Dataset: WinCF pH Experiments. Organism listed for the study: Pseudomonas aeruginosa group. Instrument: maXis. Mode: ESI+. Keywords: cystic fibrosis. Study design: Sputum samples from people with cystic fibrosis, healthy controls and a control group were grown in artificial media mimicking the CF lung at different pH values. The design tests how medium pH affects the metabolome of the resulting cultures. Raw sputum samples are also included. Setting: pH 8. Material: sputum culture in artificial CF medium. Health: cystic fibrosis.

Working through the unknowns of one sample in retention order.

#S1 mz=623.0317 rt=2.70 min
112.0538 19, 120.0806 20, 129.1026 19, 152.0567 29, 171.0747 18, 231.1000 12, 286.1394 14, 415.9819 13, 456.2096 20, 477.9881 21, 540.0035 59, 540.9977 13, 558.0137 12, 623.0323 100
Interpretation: Small ions: 129.1026 C6H13N2O+, 120.0806 C8H10N+. Commonly read as 120.0806 (phenylalanine immonium), though other structures fit. No confident formula. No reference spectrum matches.

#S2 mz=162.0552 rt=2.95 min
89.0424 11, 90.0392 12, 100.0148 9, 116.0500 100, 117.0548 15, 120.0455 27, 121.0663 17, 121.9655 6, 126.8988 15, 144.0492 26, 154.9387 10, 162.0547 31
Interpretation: Ion formula probably C9H8NO2+. A better scan would help confirm this.

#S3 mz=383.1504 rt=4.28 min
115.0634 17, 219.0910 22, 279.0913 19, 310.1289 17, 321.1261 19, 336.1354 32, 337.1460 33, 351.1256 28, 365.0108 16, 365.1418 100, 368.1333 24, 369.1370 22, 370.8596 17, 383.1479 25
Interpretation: Ion C23H19N4O2+, likely [M+H]+ of C23H18N4O2; structure open.

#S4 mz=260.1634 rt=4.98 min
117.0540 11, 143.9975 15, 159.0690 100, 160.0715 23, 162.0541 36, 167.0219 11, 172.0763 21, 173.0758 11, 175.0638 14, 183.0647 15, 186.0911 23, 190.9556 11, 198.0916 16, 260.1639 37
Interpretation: Ion C16H22NO2+, likely [M+H]+ of C16H21NO2; structure open.

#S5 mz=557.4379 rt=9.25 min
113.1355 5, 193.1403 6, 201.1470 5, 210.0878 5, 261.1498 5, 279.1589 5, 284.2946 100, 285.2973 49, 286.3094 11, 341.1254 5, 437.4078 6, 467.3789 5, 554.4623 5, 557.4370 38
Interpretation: Ion formula probably C30H62NaO7+. This ion alone may not settle the call. Much of the strong signal is not assigned to this ion.

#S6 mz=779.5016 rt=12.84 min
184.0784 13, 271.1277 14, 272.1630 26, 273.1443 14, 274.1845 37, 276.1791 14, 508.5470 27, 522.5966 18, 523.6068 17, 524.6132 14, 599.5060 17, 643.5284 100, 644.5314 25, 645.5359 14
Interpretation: Ion formula probably C42H77KO8P+. This ion alone may not settle the call.
Peak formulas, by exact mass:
  643.5284 = C41H71O5+
  645.5359 = C41H74O3P+
